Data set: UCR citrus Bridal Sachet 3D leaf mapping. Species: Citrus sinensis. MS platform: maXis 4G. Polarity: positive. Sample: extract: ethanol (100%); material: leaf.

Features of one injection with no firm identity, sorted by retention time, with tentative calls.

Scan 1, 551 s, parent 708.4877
88.0451:2.13
89.0581:9.66 C4H9O2+
91.0532:3.48 C7H7+
121.0658:5.39 C8H9O+
133.0847:14.83 C6H13O3+
147.0795:2.92 C10H11O+
149.0967:3.71 C10H13O+
150.0659:2.47
159.1189:2.13
163.1021:2.36
175.1017:2.36
177.1070:2.36
191.1266:2.47 C9H19O4+
193.1269:4.27
209.1156:5.95 C12H17O3+
212.1490:3.59
221.1281:3.71
233.1915:6.40
259.1098:3.26 C19H15O+
260.1166:2.25
277.2165:21.12 C18H29O2+
277.2426:4.61
278.2135:5.62
280.3520:2.36
303.1412:2.25 C14H23O7+
321.2479:5.73
366.8185:2.70
528.7551:2.92
559.3707:2.70 C26H55O12+ (loss of C10H15N)
608.2564:2.25
609.2438:3.37
643.3134:2.81
691.4615:12.47 C36H67O12+ (loss of NH3)
692.4813:6.29
693.4878:2.36
708.4884:100.00 C36H70NO12+ precursor
Call: Tentative composition C36H70NO12+.
Structure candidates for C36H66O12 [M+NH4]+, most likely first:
  CCCCCCCCc1ccc(OCCOCCOCCOCCOCCOCCOCCOCCOCCOCCOCCO)cc1, p=0.08
  Octoxynol-11, CC(C)(C)CC(C)(C)c1ccc(OCCOCCOCCOCCOCCOCCOCCOCCOCCOCCOCCO)cc1, p=0.04
  other, p=0.88

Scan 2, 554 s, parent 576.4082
89.0570:4.82
90.0580:0.94
114.1355:1.00
121.0623:2.64
122.0553:0.90
131.0737:1.00
133.0853:5.32 C6H13O3+
147.0783:3.45
163.1117:1.14
165.0912:3.95
175.0981:1.41
177.1107:3.31
208.1482:0.90
209.1142:3.28
211.1315:0.97
217.1673:1.27
221.1395:1.24
233.1904:10.34
255.1703:1.07
257.1368:0.87
259.2009:1.00
274.9858:1.04
277.2160:12.51 C18H29O2+
283.1840:0.87
303.2361:0.97
322.2544:1.31
347.2686:0.87
447.2554:3.98 C22H39O9+ (loss of C8H19N)
448.2633:1.20
529.1976:1.24
559.3157:1.41
559.3791:32.91 C30H55O9+ (loss of NH3)
560.3929:5.72
561.3847:1.87
561.6795:1.14
576.4077:100.00 C30H58NO9+ precursor
Call: [M+NH4]+ of C30H54O9, probably Anapoe-X-114, CC(C)(C)CC(C)(C)c1ccc(OCCOCCOCCOCCOCCOCCOCCOCCO)cc1. Class: Benzene and substituted derivatives.
Structure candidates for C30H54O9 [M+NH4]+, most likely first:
  Anapoe-X-114, CC(C)(C)CC(C)(C)c1ccc(OCCOCCOCCOCCOCCOCCOCCOCCO)cc1, p=0.73
  CCCCCCCCc1ccc(OCCOCCOCCOCCOCCOCCOCCOCCO)cc1, p=0.04
  other, p=0.23

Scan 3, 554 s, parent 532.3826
89.0587:7.88
90.0640:3.68
121.0643:12.32 C8H9O+
133.0853:19.45
135.0760:3.31
147.0607:5.84
147.0795:3.18 C10H11O+
149.1000:2.41
150.0661:2.80
157.1024:2.41
165.0902:10.42
177.1140:6.23
221.1411:2.41
221.9791:3.18
233.1866:21.98
234.1872:3.56
235.2022:2.80
239.1448:2.41
259.2048:2.80 C18H27O+
277.2134:13.98 C18H29O2+
278.2159:7.24
283.2578:2.80
287.1559:4.45
287.9347:3.05
321.2421:3.18
403.2338:9.02 C20H35O8+ (loss of C8H19N)
410.3119:2.41
425.2154:2.41
435.7997:2.92
493.0322:3.18
515.3540:65.04 C28H51O8+ (loss of NH3)
516.3604:15.38
517.3718:2.80
519.3848:2.67
527.8353:3.81
532.3829:100.00 C28H54NO8+ precursor
Call: [M+NH4]+ of C28H50O8, probably CC(C)(C)CC(C)(C)c1ccc(OCCOCCOCCOCCOCCOCCOCCO)cc1. Class: Benzene and substituted derivatives.
Structure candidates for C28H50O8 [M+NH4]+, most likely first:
  CC(C)(C)CC(C)(C)c1ccc(OCCOCCOCCOCCOCCOCCOCCO)cc1, p=0.74
  CCCCCC(C)(C)c1ccc(OCCOCCOCCOCCOCCOCCOCCO)cc1, p=0.04
  other, p=0.22

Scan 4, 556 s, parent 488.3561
80.9409:2.85
89.0587:14.61
119.0835:2.63
121.0705:3.88
133.0862:15.53
134.0877:2.51
135.0967:3.20
147.0781:5.59
165.0885:11.07
177.1122:12.10
179.1062:2.97
195.1093:2.85
209.1131:9.47
213.0283:2.74
233.1864:14.84
234.1755:3.31
277.2184:17.47
304.8926:2.63
359.2085:27.98 C18H31O7+ (loss of C8H19N)
360.2103:4.57
362.4449:3.20
427.2430:3.65
430.7779:2.74
431.2685:2.51
433.2411:2.51
453.7931:3.08
454.2864:2.63
455.3968:2.85
463.7630:2.97
471.3272:98.73 C26H47O7+ (loss of NH3)
472.3299:35.03
473.2374:3.08
473.3316:9.02
474.3195:3.20
486.2711:4.57
488.3563:100.00 C26H50NO7+ precursor
Call: [M+NH4]+ of C26H46O7, probably CC(C)(C)CC(C)(C)c1ccc(OCCOCCOCCOCCOCCOCCO)cc1. Class: Benzene and substituted derivatives. A better scan would help confirm this.
Structure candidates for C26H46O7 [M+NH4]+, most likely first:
  CC(C)(C)CC(C)(C)c1ccc(OCCOCCOCCOCCOCCOCCO)cc1, p=0.73
  other, p=0.27

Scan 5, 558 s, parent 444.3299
89.0586:21.13
121.0658:8.92 C8H9O+
131.0813:11.74
133.0917:15.03
147.0809:21.59 C10H11O+
165.0903:19.71
177.1076:36.16
192.1357:8.45
209.1096:19.71
211.0206:15.49
233.1858:52.59
271.1527:7.04 C14H23O5+ (loss of C10H23NO)
276.8319:9.86
277.2036:14.55
315.1811:46.02 C16H27O6+ (loss of C8H19N)
389.7253:12.21
418.8076:7.51
427.3019:100.00 C24H43O6+ (loss of NH3)
428.3098:31.45
429.2318:10.33
430.2710:7.98
441.7273:5.16
444.3308:90.14 C24H46NO6+ precursor
Call: [M+NH4]+ of C24H42O6, probably CC(C)(C)CC(C)(C)c1ccc(OCCOCCOCCOCCOCCO)cc1. Class: Benzene and substituted derivatives. A better scan would help confirm this.
Structure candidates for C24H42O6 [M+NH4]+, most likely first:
  CC(C)(C)CC(C)(C)c1ccc(OCCOCCOCCOCCOCCO)cc1, p=0.72
  other, p=0.28

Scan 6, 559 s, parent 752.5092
89.0691:1.66
99.0804:1.37 C6H11O+
119.0429:1.60
123.0599:2.34
124.0780:1.83
131.0699:1.88 C6H11O3+
133.0821:5.88
134.1141:1.94
147.0781:2.28
147.0938:1.77
165.0885:2.28
177.0977:2.34
177.1167:2.17
184.9778:1.88
209.1077:2.11
221.1148:1.37 C13H17O3+
231.1563:1.37 C12H23O4+
231.1829:1.48
233.1895:7.54
248.2129:1.43
266.1712:1.54
277.2172:8.91 C18H29O2+
278.2162:1.88
287.1567:2.23
290.0778:1.31
321.2427:3.43 C20H33O3+
402.9501:1.60
447.2497:1.31
611.7174:1.71
686.0059:1.31
708.4833:1.94 C36H70NO12+ (loss of C2H4O)
735.4849:9.54 C38H71O13+ (loss of NH3)
736.4760:3.60 C37H70NO13+ (loss of CH4)
736.5128:3.49
737.4974:1.88
752.5109:100.00 C38H74NO13+ precursor
Call: Tentative composition C38H74NO13+. A better scan would help confirm this.

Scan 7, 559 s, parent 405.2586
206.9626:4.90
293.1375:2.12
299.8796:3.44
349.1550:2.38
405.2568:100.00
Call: The ion is C22H38NaO5+. Another ion of the same compound would help confirm this.

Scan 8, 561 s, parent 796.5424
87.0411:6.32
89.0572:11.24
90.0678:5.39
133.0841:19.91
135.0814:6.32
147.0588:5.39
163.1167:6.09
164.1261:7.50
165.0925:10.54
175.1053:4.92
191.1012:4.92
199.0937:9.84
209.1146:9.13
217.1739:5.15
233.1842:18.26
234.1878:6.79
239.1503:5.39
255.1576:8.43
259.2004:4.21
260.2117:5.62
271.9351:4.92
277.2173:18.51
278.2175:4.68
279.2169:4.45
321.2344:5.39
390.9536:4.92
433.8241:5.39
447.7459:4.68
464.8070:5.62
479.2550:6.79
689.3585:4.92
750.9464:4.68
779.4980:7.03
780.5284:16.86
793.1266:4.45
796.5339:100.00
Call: Tentative composition C40H78NO14+. A better scan would help confirm this.

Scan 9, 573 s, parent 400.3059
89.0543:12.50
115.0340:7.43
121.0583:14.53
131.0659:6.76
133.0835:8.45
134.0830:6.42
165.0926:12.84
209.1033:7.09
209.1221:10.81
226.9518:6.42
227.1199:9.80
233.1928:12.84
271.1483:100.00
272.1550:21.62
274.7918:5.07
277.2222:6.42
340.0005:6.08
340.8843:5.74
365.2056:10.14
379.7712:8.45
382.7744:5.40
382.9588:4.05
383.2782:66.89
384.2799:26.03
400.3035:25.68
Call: The ion is C22H42NO5+. A better scan would help confirm this. Much of the strong signal is not assigned to this ion.

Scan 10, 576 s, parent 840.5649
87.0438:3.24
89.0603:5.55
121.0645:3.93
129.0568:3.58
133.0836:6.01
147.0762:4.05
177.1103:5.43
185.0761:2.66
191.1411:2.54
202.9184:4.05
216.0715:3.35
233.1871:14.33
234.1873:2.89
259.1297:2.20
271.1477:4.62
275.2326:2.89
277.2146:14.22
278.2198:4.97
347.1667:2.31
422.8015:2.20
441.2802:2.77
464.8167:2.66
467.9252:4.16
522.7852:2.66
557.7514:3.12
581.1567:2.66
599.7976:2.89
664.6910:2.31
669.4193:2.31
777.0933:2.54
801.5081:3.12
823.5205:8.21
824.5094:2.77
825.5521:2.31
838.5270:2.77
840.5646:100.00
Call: Tentative composition C42H82NO15+. A better scan would help confirm this.

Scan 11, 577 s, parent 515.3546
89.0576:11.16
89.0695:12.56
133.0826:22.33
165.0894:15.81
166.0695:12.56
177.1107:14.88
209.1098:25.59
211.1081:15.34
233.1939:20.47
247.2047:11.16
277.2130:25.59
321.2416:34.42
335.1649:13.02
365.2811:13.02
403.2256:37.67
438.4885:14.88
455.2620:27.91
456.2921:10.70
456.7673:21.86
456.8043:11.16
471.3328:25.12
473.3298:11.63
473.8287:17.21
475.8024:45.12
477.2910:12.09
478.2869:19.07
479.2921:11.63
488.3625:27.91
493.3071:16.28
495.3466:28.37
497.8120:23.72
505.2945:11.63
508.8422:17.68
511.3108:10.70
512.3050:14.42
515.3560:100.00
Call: Tentative composition C28H51O8+. A better scan would help confirm this. Much of the strong signal is not assigned to this ion.

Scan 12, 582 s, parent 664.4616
89.0592:5.11 C4H9O2+
91.0515:0.72
107.0696:0.77 C4H11O3+
120.0880:0.69
121.0644:2.46 C8H9O+
131.0684:2.49 C6H11O3+
133.0852:6.49 C6H13O3+
133.1375:0.87
134.0872:1.40
136.1010:0.74
147.0779:1.27
148.0831:1.86
149.1022:1.30
150.0673:1.62
174.0622:0.82
177.1117:2.97
209.1210:0.79
221.1611:0.69
233.1889:5.49
234.1931:2.31
253.1446:1.14
260.2085:0.79
265.1613:1.25 C12H25O6+
277.2161:3.34 C18H29O2+
278.2117:1.35 C17H28NO2+
290.9184:0.69
305.1022:0.69 C16H17O6+
415.2311:0.90
447.2522:0.74
471.2919:0.72
571.0213:0.77
605.2185:0.66
647.4395:11.29 C34H63O11+ (loss of NH3)
648.4359:4.24
649.4365:1.19
664.4624:100.00 C34H66NO11+ precursor
Call: Tentative composition C34H66NO11+.
Structure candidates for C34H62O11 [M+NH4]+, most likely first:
  CC(C)(C)c1ccc(OCCOCCOCCOCCOCCOCCOCCOCCOCCOCCO)c(C(C)(C)C)c1, p=0.20
  CCCCCCCCc1ccc(OCCOCCOCCOCCOCCOCCOCCOCCOCCOCCO)cc1, p=0.07
  CC(C)CCCCCc1ccc(OCCOCCOCCOCCOCCOCCOCCOCCOCCOCCO)cc1, p=0.03
  other, p=0.70

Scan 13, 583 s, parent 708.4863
87.0428:5.09 C4H7O2+
89.0595:16.78 C4H9O2+
121.0691:2.34
122.0617:2.44
131.0687:3.66 C6H11O3+
133.0856:18.62 C6H13O3+
134.0836:2.75
135.1138:4.68
149.0940:2.24 C10H13O+
150.0689:2.95
163.1087:3.66
165.0931:2.03
177.1072:7.73
191.1009:4.48
215.0895:2.85 C10H15O5+
233.0582:2.34 C16H9O2+
233.1909:20.54
235.1923:2.54
256.1602:2.44
275.2395:2.34
277.2147:24.21 C18H29O2+
278.2169:4.07
330.8123:2.24
337.2297:2.24
447.1961:2.44
479.2603:2.34
507.2971:2.95
572.8155:2.54
579.3467:2.54
641.3770:3.15
691.4138:3.36
691.4645:15.36 C36H67O12+ (loss of NH3)
691.5216:2.64
692.4516:4.98 C35H66NO12+ (loss of CH4)
696.4879:2.34
708.4869:100.00 C36H70NO12+ precursor
Call: Tentative composition C36H70NO12+.
Structure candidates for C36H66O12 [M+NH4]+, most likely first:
  Octoxynol-11, CC(C)(C)CC(C)(C)c1ccc(OCCOCCOCCOCCOCCOCCOCCOCCOCCOCCOCCO)cc1, p=0.10
  CCCCCCCCc1ccc(OCCOCCOCCOCCOCCOCCOCCOCCOCCOCCOCCO)cc1, p=0.05
  other, p=0.85

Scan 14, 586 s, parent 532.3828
89.0575:14.07
117.0701:2.24 C9H9+
121.0635:8.63 C8H9O+
131.0779:2.80
133.0859:10.79
135.0876:2.16
147.0755:3.92
149.0934:2.88
150.0636:4.56
151.0706:1.92
165.0930:6.79
171.0677:3.28
177.1131:7.28
178.1128:3.60
188.0302:2.08
188.0541:2.40 C7H10NO5+
191.1067:3.60 C12H15O2+
209.1176:6.08 C12H17O3+
210.1152:2.24
221.1366:3.44
222.1265:2.08 C16H16N+
233.1908:10.47
234.1934:3.52
235.2007:1.76
277.2118:16.71
321.2373:4.56
403.2270:8.55
404.2048:2.96
404.2351:1.92
453.6686:2.16
515.2570:3.68
515.3556:37.72 C28H51O8+ (loss of NH3)
516.3608:10.15
516.4072:2.56
517.3761:2.72
532.3824:100.00 C28H54NO8+ precursor
Call: [M+NH4]+ of C28H50O8, probably CC(C)(C)CC(C)(C)c1ccc(OCCOCCOCCOCCOCCOCCOCCO)cc1. Class: Benzene and substituted derivatives.
Structure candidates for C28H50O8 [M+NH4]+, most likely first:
  CC(C)(C)CC(C)(C)c1ccc(OCCOCCOCCOCCOCCOCCOCCO)cc1, p=0.73
  CCCCCC(C)(C)c1ccc(OCCOCCOCCOCCOCCOCCOCCO)cc1, p=0.04
  other, p=0.23

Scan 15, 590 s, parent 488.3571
89.0586:13.44
121.0635:8.05 C8H9O+
133.0878:4.62
149.1009:2.45
165.0911:3.08
177.1066:5.53
209.0917:2.73
221.1440:2.66
233.1853:8.61
243.1665:2.24
253.1407:2.31
275.2384:3.15
277.1548:2.59
277.2100:4.48
340.6946:2.31
359.2061:23.46 C18H31O7+ (loss of C8H19N)
442.7986:6.86
444.3362:3.36
445.7772:2.24
449.2804:6.58
451.3030:3.43
453.7986:5.67
454.2885:7.21
467.2703:2.31
471.2752:3.71
471.3316:69.19 C26H47O7+ (loss of NH3)
471.3942:2.80
472.3336:18.42
473.3445:5.04
473.8351:3.36
474.3795:2.52
475.7973:5.39
476.3123:4.90
478.7852:2.45
482.2337:2.66
488.3571:100.00 C26H50NO7+ precursor
Call: C26H50NO7+; most likely C26H46O7 as [M+NH4]+. No structure assigned. Class: Benzene and substituted derivatives. A better scan would help confirm this.
Structure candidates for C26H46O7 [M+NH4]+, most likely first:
  CC(C)(C)CC(C)(C)c1ccc(OCCOCCOCCOCCOCCOCCO)cc1, p=0.47
  other, p=0.53

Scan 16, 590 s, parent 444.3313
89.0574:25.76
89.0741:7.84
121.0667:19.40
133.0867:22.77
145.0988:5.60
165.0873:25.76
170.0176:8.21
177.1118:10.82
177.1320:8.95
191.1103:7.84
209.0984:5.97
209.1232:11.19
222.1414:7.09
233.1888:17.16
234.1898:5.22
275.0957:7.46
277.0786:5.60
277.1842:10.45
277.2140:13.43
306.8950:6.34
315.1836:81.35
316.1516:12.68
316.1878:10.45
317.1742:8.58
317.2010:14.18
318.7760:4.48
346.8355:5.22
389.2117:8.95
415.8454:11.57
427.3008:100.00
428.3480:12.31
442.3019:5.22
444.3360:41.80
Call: Tentative composition C24H46NO6+. Much of the strong signal is not assigned to this ion.
